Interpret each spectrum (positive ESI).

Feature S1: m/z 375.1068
'373.128': 1000 | '343.081': 963 "C18H15O7+ (CH4O lost)" | '375.105': 289 "C19H19O8+ (precursor)" | '344.084': 211 | '358.102': 154 | '300.061': 106 | '297.071': 69 | '183.028': 69 "C8H7O5+" |
'325.067': 64 "C18H13O6+ (CH6O2 lost)" | '345.085': 56 | '271.059': 54 "C15H11O5+" | '359.106': 52 | '328.056': 49 | '283.062': 46 "C16H11O5+ (C3H8O3 lost)"
Call: C19H19O8+; most likely C19H18O8 as [M+H]+. No structure assigned. Confidence 0.95. tR 5.7 min.

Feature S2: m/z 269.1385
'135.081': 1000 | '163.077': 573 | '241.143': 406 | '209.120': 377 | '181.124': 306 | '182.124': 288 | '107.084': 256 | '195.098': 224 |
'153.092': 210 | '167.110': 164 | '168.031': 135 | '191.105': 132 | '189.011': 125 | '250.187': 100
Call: Ion formula C14H21O5+; adduct and structure open. This scan alone may not settle the call. tR 5.7 min.

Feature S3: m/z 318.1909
'269.139': 1000 "C14H21O5+ (CH7NO lost)" | '241.142': 534 "C13H21O4+ (C2H7NO2 lost)" | '135.078': 425 | '181.120': 401 "C11H17O2+" | '163.077': 297 | '270.142': 203 | '209.114': 128 | '191.107': 112 "C12H15O2+" |
'210.113': 104 | '107.084': 99 "C8H11+" | '81.071': 94 "C6H9+" | '258.122': 83 | '209.133': 81 | '169.021': 78
Call: C15H28NO6+; most likely C15H24O6 as [M+NH4]+. No structure assigned. This scan alone may not settle the call. Confidence 0.92. tR 5.7 min.

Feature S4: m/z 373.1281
'343.081': 1000 "C18H15O7+ (C2H6 lost)" | '373.128': 985 "C20H21O7+ (precursor)" | '344.082': 151 | '283.061': 130 "C16H11O5+ (C4H10O2 lost)" | '358.103': 130 | '328.059': 111 | '371.240': 90 | '360.090': 81 |
'211.027': 73 | '300.057': 72 | '271.050': 67 | '183.029': 60 "C8H7O5+" | '253.789': 59 | '258.233': 57
Call: [M+H]+ of C20H20O7; a weak lead is Tangeritin, COc1ccc(-c2cc(=O)c3c(OC)c(OC)c(OC)c(OC)c3o2)cc1 or something close to it. Likely class: Flavonoids. Confidence 0.55. tR 5.7 min.
Chance of each structure for C20H20O7 [M+H]+: Tangeritin, COc1ccc(-c2cc(=O)c3c(OC)c(OC)c(OC)c(OC)c3o2)cc1 0.21; Sinensetin, COc1ccc(-c2cc(=O)c3c(OC)c(OC)c(OC)cc3o2)cc1OC 0.04; 3,5,6,7,8-Pentamethoxyflavone, COc1c(OC)c(OC)c2c(=O)c(OC)c(-c3ccccc3)oc2c1OC 0.03; other 0.72

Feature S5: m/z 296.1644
'296.164': 1000 "C19H22NO2+ (precursor)" | '131.048': 629 "C9H7O+" | '135.079': 350 "C9H11O+" | '166.122': 264 "C10H16NO+" | '136.081': 87 | '103.055': 62 "C8H7+ from *C=Cc1ccccc1" | '105.069': 50 "C8H9+ from *C=Cc1ccccc1" | '120.057': 38 |
'137.095': 25 | '254.070': 23 | '98.097': 22 | '184.987': 22 | '161.003': 20 | '181.035': 17
Call: Likely Herclavine, COc1ccc(CCN(C)C(=O)C=Cc2ccccc2)cc1 (C19H21NO2, [M+H]+). Confidence 0.76. tR 5.7 min.
Chance of each structure for C19H21NO2 [M+H]+: Herclavine, COc1ccc(CCN(C)C(=O)C=Cc2ccccc2)cc1 0.76; other 0.24

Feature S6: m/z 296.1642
'296.164': 1000 "C19H22NO2+ (precursor)" | '131.048': 431 "C9H7O+" | '135.080': 228 "C9H11O+" | '166.122': 212 "C10H16NO+" | '136.081': 58 | '149.115': 40 | '185.130': 38 | '192.103': 34 "C11H14NO2+" |
'266.060': 31 | '167.075': 30 | '226.946': 30 | '137.080': 28 | '175.119': 28 | '164.118': 27
Call: [M+H]+ of C19H21NO2; best candidate, uncertain: Herclavine, COc1ccc(CCN(C)C(=O)C=Cc2ccccc2)cc1. This scan alone may not settle the call. Confidence 0.50. tR 5.8 min.
Chance of each structure for C19H21NO2 [M+H]+: Herclavine, COc1ccc(CCN(C)C(=O)C=Cc2ccccc2)cc1 0.50; CC(NC(=O)C=Cc1ccccc1)=C1C(=O)CC2C1C2(C)C 0.05; other 0.45

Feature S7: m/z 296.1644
'296.166': 1000 "C19H22NO2+ (precursor)" | '131.048': 496 "C9H7O+" | '135.080': 457 "C9H11O+" | '166.119': 123 | '257.169': 94 | '282.990': 89 | '195.043': 84 "C13H7O2+" | '227.108': 79 |
'294.115': 76 | '205.044': 66 | '269.125': 63 | '132.053': 58 | '167.127': 55 | '104.050': 52 "C7H6N+"
Call: [M+H]+ of C19H21NO2; best candidate, uncertain: Herclavine, COc1ccc(CCN(C)C(=O)C=Cc2ccccc2)cc1. This scan alone may not settle the call. Confidence 0.50. tR 5.8 min.
Chance of each structure for C19H21NO2 [M+H]+: Herclavine, COc1ccc(CCN(C)C(=O)C=Cc2ccccc2)cc1 0.50; CC(NC(=O)C=Cc1ccccc1)=C1C(=O)CC2C1C2(C)C 0.05; other 0.45

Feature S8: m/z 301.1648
'241.145': 1000 | '135.080': 881 "C9H11O+" | '163.076': 793 "C10H11O2+" | '181.123': 660 "C11H17O2+" | '269.137': 619 "C14H21O5+ (CH4O lost)" | '107.087': 300 "C8H11+" | '209.119': 290 | '242.147': 190 |
'195.098': 162 | '270.142': 150 | '167.108': 143 | '227.123': 121 | '182.127': 98 | '210.123': 60
Call: Ion formula C15H25O6+; adduct and structure open. Another ion of the same compound would help confirm this. Confidence 0.95. tR 5.8 min.

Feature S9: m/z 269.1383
'181.121': 1000 "C11H17O2+ (C3H4O3 lost)" | '163.075': 656 "C10H11O2+" | '135.081': 446 "C9H11O+" | '107.080': 243 | '241.150': 225 | '191.105': 174 "C12H15O2+ (C2H6O3 lost)" | '195.101': 168 "C11H15O3+ (C3H6O2 lost)" | '209.116': 153 "C12H17O3+ (C2H4O2 lost)" |
'164.081': 150 | '182.128': 135 | '177.089': 108 "C11H13O2+ (C3H8O3 lost)" | '133.977': 90 | '81.066': 75 | '153.090': 75 "C9H13O2+"
Call: Best ion formula, uncertain: C14H21O5+. Confidence 0.71. tR 5.8 min.

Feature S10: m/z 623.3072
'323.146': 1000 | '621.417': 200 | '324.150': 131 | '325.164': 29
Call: Best ion formula, uncertain: C30H48NaO12+. Confidence 0.52. tR 5.8 min.

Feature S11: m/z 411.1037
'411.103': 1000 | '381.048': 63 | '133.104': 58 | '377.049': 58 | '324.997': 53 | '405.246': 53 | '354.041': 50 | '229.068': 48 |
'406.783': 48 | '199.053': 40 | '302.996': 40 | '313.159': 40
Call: Best ion formula, uncertain: C20H20NaO8+. This scan alone may not settle the call. tR 6.0 min.

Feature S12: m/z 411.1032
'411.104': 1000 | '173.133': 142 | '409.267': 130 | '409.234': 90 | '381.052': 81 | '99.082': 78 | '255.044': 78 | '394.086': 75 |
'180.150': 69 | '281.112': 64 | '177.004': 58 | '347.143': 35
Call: Best ion formula, uncertain: C20H20NaO8+. This scan alone may not settle the call. tR 6.1 min.

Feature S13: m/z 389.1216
'389.122': 1000 "C20H21O8+ (precursor)" | '359.076': 417 "C18H15O8+ (C2H6 lost)" | '331.086': 114 | '163.078': 85 | '341.067': 73 "C18H13O7+ (C2H8O lost)" | '169.012': 71 "C7H5O5+" | '356.089': 67 | '360.079': 56 |
'373.070': 55 | '152.007': 50 | '326.046': 50 | '344.062': 50 | '197.005': 43 | '269.066': 43 "C12H13O7+"
Call: C20H21O8+; most likely C20H20O8 as [M+H]+. No structure assigned. Likely class: Flavonoids. Confidence 0.89. tR 6.1 min.
Chance of each structure for C20H20O8 [M+H]+: 5-Demethylnobiletin, COc1ccc(-c2cc(=O)c3c(O)c(OC)c(OC)c(OC)c3o2)cc1OC 0.10; UNII-8YB4C23QVN, COc1ccc(-c2cc(=O)c3c(OC)c(OC)c(O)c(OC)c3o2)cc1OC 0.08; COc1ccc(-c2cc(=O)c3c(OC)c(OC)c(OC)c(O)c3o2)cc1OC 0.08; 4'-hydroxy-3',5,6,7,8-pentamethoxyflavone, COc1cc(-c2cc(=O)c3c(OC)c(OC)c(OC)c(OC)c3o2)ccc1O 0.04; other 0.70

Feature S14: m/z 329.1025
'329.101': 1000 "C18H17O6+ (precursor)" | '296.068': 249 | '268.072': 209 | '314.073': 199 | '269.076': 134 | '199.075': 81 "C13H11O2+" | '153.068': 73 "C12H9+" | '182.066': 71 |
'317.671': 63 | '240.090': 60 | '232.762': 55 | '310.270': 55 | '217.089': 50 | '313.954': 50
Call: C18H17O6+; most likely C18H16O6 as [M+H]+. No structure assigned. Confidence 0.73. tR 6.1 min.
Chance of each structure for C18H16O6 [M+H]+: COc1cc(-c2cc(=O)oc3cc(O)ccc23)cc(OC)c1OC 0.10; 3'-Hydroxy-5,7,4'-trimethoxy-4-phenylcoumarin, COc1cc(OC)c2c(-c3ccc(OC)c(O)c3)cc(=O)oc2c1 0.08; 3-hydroxy-2-(2,3,4-trimethoxyphenyl)chromen-4-one, COc1ccc(-c2oc3ccccc3c(=O)c2O)c(OC)c1OC 0.08; other 0.74

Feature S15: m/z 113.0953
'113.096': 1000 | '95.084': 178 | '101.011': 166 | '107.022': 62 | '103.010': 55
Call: Best ion formula, uncertain: C7H13O+. tR 6.2 min.

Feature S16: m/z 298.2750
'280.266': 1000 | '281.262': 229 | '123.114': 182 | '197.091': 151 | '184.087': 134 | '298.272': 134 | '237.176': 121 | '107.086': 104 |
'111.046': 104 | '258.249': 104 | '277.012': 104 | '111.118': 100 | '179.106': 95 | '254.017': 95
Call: Best ion formula, uncertain: C18H36NO2+. tR 6.3 min.

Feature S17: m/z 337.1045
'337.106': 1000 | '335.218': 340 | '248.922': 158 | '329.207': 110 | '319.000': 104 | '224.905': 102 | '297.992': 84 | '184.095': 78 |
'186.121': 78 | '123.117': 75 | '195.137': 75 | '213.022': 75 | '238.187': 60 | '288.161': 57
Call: Best ion formula, uncertain: C18H18NaO5+. Another ion of the same compound would help confirm this. tR 6.4 min.

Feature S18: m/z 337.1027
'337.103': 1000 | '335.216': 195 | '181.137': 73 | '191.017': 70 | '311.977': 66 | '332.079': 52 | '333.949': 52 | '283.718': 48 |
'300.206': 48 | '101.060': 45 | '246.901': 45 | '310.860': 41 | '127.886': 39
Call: Best ion formula, uncertain: C18H18NaO5+. Another ion of the same compound would help confirm this. tR 6.4 min.

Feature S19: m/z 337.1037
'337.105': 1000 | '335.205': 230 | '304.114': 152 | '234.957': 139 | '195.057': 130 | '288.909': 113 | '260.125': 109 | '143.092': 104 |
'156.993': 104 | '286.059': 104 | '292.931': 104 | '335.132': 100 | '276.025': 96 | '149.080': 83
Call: Best ion formula, uncertain: C18H18NaO5+. Another ion of the same compound would help confirm this. tR 6.4 min.

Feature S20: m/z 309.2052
'291.194': 1000 "C18H27O3+ (H2O lost)" | '292.210': 222 | '223.126': 138 | '309.208': 123 "C18H29O4+ (precursor)" | '273.176': 91 | '227.178': 89 "C17H23+ (CH6O4 lost)" | '163.082': 84 | '179.001': 76 |
'257.138': 73 | '165.095': 69 | '193.121': 65 "C12H17O2+" | '307.164': 65 | '131.080': 63 | '175.111': 63 "C12H15O+"
Call: Best ion formula, uncertain: C18H29O4+. Confidence 0.60. tR 6.5 min.
Chance of each structure for C18H28O4 [M+H]+: C=CCC1OC2OC3(C)CCC4C(C)CCC(C1C)C24OO3 0.19; 4,5-dibutyl-2,3-dihydroxy-6-propylbenzoic acid, CCCCc1c(O)c(O)c(C(=O)O)c(CCC)c1CCCC 0.04; other 0.77

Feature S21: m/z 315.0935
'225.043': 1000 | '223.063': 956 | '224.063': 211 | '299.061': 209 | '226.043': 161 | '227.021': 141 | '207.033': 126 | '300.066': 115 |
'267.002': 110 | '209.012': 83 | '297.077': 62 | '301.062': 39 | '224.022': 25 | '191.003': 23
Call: Likely siloxane background ion. Confidence 0.95. tR 6.6 min.

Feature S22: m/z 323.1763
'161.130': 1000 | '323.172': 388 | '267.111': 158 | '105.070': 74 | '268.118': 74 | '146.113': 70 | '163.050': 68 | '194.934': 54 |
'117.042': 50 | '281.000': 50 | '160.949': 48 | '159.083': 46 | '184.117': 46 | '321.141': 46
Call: Ion formula C20H23N2O2+; adduct and structure open. This scan alone may not settle the call. tR 6.7 min.

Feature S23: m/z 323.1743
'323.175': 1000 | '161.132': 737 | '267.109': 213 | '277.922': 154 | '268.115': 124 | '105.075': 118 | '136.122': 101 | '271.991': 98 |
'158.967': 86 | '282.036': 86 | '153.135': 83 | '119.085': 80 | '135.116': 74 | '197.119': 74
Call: Ion formula C20H23N2O2+; adduct and structure open. This scan alone may not settle the call. tR 6.7 min.

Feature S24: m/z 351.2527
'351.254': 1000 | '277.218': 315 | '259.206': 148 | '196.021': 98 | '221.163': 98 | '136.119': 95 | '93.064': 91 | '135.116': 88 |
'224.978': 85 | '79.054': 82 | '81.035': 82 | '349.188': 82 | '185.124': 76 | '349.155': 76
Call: Best ion formula, uncertain: C21H35O4+. tR 6.8 min.

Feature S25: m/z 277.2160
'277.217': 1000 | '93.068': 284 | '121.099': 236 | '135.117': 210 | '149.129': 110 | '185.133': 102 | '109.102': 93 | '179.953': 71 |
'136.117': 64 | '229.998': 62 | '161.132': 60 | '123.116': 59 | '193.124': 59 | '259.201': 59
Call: Ion formula C18H29O2+; adduct and structure open. tR 6.8 min.

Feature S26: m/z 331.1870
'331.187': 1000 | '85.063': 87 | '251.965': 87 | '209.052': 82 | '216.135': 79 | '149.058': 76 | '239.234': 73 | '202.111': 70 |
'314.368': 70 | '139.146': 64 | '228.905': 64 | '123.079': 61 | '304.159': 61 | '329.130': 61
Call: Best ion formula, uncertain: C20H27O4+. This scan alone may not settle the call. tR 6.9 min.

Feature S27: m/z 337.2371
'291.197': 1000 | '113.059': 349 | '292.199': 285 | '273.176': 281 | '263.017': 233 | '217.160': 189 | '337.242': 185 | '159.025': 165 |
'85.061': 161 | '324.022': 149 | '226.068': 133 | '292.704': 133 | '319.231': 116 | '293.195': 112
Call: Best ion formula, uncertain: C20H33O4+. tR 7.2 min.

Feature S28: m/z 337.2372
'291.195': 1000 "C18H27O3+ (C2H6O lost)" | '319.224': 276 "C20H31O3+ (H2O lost)" | '273.182': 167 "C18H25O2+ (C2H8O2 lost)" | '109.066': 159 | '337.232': 143 "C20H33O4+ (precursor)" | '292.199': 111 | '320.226': 98 | '258.103': 83 |
'135.078': 76 | '335.220': 74 | '292.057': 69 | '322.182': 65 | '317.163': 63 | '113.059': 59 "C6H9O2+"
Call: C20H33O4+; most likely C20H32O4 as [M+H]+. No structure assigned. Confidence 0.80. tR 7.2 min.

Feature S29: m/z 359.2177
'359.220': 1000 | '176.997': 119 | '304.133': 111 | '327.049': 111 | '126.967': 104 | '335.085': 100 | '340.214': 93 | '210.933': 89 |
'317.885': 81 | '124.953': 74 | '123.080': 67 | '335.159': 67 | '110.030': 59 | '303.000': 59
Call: Best ion formula, uncertain: C20H32NaO4+. This scan alone may not settle the call. tR 7.2 min.

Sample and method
Organism: Citrus sinensis
Mass spectrometer: maXis 4G
Material: leaf
Extract: ethanol (100%)
Study: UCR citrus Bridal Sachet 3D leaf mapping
